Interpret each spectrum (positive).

{"spectrum_id": "F1", "pepmass": 915.7029, "z": "1+", "m_z": [65.0387,67.0542,69.0699,71.0856,79.0541,81.0335,81.0697,83.0854,91.0541,93.0696,95.0492,95.0853,97.1010,105.0700,107.0852,109.1009,119.0855,121.1010,123.1168,133.1011,135.1167,161.1326,179.1431,277.2175,317.2081,357.2395,635.4635,915.7012], "int": [2.2,40.7,8.7,5.2,18.6,1.6,35.7,4.9,13.1,19.3,4.4,25.3,1.7,6.9,8.3,9.9,5.0,6.5,2.1,2.1,6.2,1.6,4.2,1.7,31.6,1.7,13.6,100.0], "ion": ["C5H5+","C5H7+","C5H9+","C5H11+","C6H7+","","C6H9+","C6H11+","C7H7+","C7H9+","C6H7O+","C7H11+","C7H13+","C8H9+","C8H11+","C8H13+","C9H11+","C9H13+","C9H15+","C10H13+","C10H15+","","C12H19O+","","C18H30NaO3+","C21H34NaO3+","","C57H96NaO7+ precursor"]}
-> C57H96NaO7+; most likely C57H96O7 as [M+Na]+. No structure assigned. Retention 326 s.

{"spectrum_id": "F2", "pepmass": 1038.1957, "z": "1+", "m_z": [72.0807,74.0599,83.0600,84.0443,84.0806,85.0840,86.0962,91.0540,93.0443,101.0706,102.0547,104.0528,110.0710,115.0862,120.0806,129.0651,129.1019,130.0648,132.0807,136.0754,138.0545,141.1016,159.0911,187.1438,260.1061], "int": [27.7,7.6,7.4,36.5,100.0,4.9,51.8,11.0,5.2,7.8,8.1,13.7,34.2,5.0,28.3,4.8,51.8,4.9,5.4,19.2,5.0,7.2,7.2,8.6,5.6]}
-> Low-mass fragments fit 159.0911 C10H11N2+, 141.1016 C7H13N2O+, 136.0754 C8H10NO+, 132.0807 C9H10N+, 129.1019 C6H13N2O+, 120.0806 C8H10N+, 110.0710 C5H8N3+, 102.0547 C4H8NO2+, 101.0706 C4H9N2O+, 93.0443 C5H5N2+, 91.0540 C7H7+, 86.0962 C5H12N+, 84.0806 C5H10N+, 84.0443 C4H6NO+, 83.0600 C4H7N2+, 74.0599 C3H8NO+, 72.0807 C4H10N+. Possible markers: 136.0754 (tyrosine immonium), 120.0806 (phenylalanine immonium), 110.0710 (histidine immonium). No formula scored well. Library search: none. Retention 359 s.

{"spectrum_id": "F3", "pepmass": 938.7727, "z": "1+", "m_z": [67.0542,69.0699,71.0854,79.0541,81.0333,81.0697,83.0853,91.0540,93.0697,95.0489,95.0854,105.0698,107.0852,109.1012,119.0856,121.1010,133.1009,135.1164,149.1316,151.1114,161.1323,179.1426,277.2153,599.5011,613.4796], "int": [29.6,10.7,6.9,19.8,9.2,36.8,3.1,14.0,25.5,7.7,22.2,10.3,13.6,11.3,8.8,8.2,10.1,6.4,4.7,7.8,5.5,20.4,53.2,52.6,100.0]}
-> Low-mass fragments fit 161.1323 C12H17+, 151.1114 C10H15O+, 135.1164 C10H15+, 133.1009 C10H13+, 121.1010 C9H13+, 119.0856 C9H11+, 109.1012 C8H13+, 107.0852 C8H11+, 105.0698 C8H9+, 95.0854 C7H11+, 95.0489 C6H7O+, 93.0697 C7H9+, 91.0540 C7H7+, 81.0697 C6H9+, 81.0333 C5H5O+, 79.0541 C6H7+, 71.0854 C5H11+, 69.0699 C5H9+, 67.0542 C5H7+. No formula scored well. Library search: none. Retention 331 s.

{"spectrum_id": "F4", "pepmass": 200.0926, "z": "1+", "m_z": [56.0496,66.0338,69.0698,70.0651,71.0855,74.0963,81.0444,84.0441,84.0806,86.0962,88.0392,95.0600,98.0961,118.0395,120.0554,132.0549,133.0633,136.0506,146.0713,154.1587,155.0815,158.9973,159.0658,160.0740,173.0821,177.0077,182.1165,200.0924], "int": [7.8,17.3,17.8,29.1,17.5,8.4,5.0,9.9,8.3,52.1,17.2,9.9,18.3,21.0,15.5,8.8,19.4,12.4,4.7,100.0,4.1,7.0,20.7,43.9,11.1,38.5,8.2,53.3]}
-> Tentative composition C10H10N5+. This spectrum alone may not be enough to confirm it. Retention 280 s.

{"spectrum_id": "F5", "pepmass": 685.4717, "z": "1+", "m_z": [86.0962,184.0730,186.1485,196.1328,214.1432,314.1954,527.3318,640.4149], "int": [100.0,7.7,14.9,51.5,30.1,10.4,3.4,8.3], "ion": ["C5H12N+","","C10H20NO2+","C11H18NO2+","C11H20NO3+","C16H28NO5+","","C33H58N3O9+"]}
-> Tentatively Enniatin I, CCC(C)C1OC(=O)C(C(C)C)N(C)C(=O)C(C(C)C)OC(=O)C(C(C)C)N(C)C(=O)C(C(C)CC)OC(=O)C(C(C)C)N(C)C1=O or a related isomer (C35H61N3O9, [M+NH4]+). Retention 187 s.

{"spectrum_id": "F6", "pepmass": 401.2860, "z": "1+", "m_z": [57.0701,60.0809,67.0541,71.0855,81.0698,85.0283,86.0315,86.0964,95.0854,184.0733,342.2708,383.3318,401.2875], "int": [1.3,3.5,1.2,0.9,1.7,29.1,5.5,2.3,1.7,4.0,1.6,1.0,100.0], "ion": ["C4H9+","","C5H7+","","C6H9+","C4H5O2+","","","C7H11+","","","","C20H42NaO6+ precursor"]}
-> Tentatively 2-[2-[2-[2-(2-decoxyethoxy)ethoxy]ethoxy]ethoxy]ethanol, CCCCCCCCCCOCCOCCOCCOCCOCCO or a related isomer (C20H42O6, [M+Na]+). Likely class: Organooxygen compounds. This ion alone may not settle the call. Retention 180 s.

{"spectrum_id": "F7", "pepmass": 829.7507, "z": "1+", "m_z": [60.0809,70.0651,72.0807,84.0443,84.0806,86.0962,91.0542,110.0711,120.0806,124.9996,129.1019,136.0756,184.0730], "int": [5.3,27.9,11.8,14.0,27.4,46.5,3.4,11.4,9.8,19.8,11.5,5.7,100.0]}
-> Low-mass fragments fit 136.0756 C8H10NO+, 129.1019 C6H13N2O+, 120.0806 C8H10N+, 110.0711 C5H8N3+, 86.0962 C5H12N+, 84.0806 C5H10N+, 84.0443 C4H6NO+, 72.0807 C4H10N+, 70.0651 C4H8N+, 60.0809 C3H10N+. Possible markers: 84.0806 (lysine or pipecolate immonium), 70.0651 (proline immonium). No formula scored well. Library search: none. Retention 353 s.

{"spectrum_id": "F8", "pepmass": 328.3200, "z": "1+", "m_z": [55.0531,55.0562,56.0484,56.0514,57.0687,57.0719,62.0623,67.0528,67.0568,69.0683,71.0839,72.0791,79.0525,81.0681,82.0634,83.0838,85.0993,93.0679,95.0836,97.0992,109.0992,280.2988,292.2987,310.3098,311.2935,328.3206], "int": [6.2,3.9,7.9,4.7,11.1,6.5,22.9,9.0,3.1,5.9,6.4,4.2,3.6,8.1,3.2,4.8,3.2,4.5,8.5,4.4,4.0,9.8,6.3,100.0,8.1,33.1], "ion": ["C4H7+","","C3H6N+","","","","","","","","","","","","","","","","","","","C19H38N+","C20H38N+","C20H40NO+","C20H39O2+","C20H42NO2+ precursor"]}
-> Tentatively NAE 18:0, CCCCCCCCCCCCCCCCCC(=O)NCCO or a related isomer (C20H41NO2, [M+H]+). Retention 203 s.
Structure candidates for C20H41NO2 [M+H]+, most likely first: NAE 18:0, CCCCCCCCCCCCCCCCCC(=O)NCCO: 38%; not listed: 62%

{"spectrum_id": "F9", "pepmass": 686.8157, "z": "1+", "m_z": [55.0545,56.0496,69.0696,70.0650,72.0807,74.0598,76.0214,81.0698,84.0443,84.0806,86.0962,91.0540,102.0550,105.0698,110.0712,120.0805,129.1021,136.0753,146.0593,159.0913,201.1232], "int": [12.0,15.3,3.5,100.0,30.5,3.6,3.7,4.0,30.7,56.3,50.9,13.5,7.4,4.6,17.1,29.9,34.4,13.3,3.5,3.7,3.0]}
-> Low-mass fragments fit 136.0753 C8H10NO+, 129.1021 C6H13N2O+, 120.0805 C8H10N+, 110.0712 C5H8N3+, 102.0550 C4H8NO2+, 91.0540 C7H7+, 86.0962 C5H12N+, 84.0806 C5H10N+, 84.0443 C4H6NO+, 72.0807 C4H10N+, 70.0650 C4H8N+, 56.0496 C3H6N+, 55.0545 C4H7+. Possible markers: 120.0805 (phenylalanine immonium), 110.0712 (histidine immonium), 86.0962 (leucine or isoleucine immonium). No formula scored well. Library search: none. Retention 154 s.

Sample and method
Source: Mus musculus
Mass spectrometer: Q Exactive
Preparation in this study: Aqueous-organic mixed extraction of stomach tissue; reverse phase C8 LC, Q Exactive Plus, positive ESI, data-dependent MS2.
Time: 89 days
Material: stomach tissue
Stomach position: middle
Method: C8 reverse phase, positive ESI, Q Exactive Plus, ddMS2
Health: Chagas disease (infected)
Title: Mice GIMap Stomach Positive
